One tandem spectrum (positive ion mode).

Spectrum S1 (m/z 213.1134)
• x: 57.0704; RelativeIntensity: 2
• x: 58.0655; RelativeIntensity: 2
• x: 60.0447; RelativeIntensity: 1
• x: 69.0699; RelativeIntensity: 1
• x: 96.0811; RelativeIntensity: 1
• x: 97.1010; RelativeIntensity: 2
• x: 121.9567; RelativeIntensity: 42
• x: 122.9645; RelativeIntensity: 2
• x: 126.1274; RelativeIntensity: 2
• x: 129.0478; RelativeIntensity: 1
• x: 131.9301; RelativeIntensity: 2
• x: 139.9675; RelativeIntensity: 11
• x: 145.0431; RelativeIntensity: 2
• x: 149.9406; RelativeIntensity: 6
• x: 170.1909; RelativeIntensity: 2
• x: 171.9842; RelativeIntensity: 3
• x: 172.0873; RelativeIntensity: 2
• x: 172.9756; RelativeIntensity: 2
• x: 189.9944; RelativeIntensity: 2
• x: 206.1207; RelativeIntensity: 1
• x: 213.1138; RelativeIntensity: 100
Reads as inorganic or metal-containing ion. This scan alone may not settle the call. Eluted at 11.8 min.

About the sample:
Organism: Mus musculus
Acquired on: Q Exactive
Study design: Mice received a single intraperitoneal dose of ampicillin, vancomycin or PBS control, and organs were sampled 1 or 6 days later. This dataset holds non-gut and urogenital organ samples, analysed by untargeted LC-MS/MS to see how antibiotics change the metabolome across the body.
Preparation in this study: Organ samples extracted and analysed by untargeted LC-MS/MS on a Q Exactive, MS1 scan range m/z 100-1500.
Sex: female
Material: lung
Project: ABX 3D Mouse Plates 22-28
Tags: 3DMouse
MassIVE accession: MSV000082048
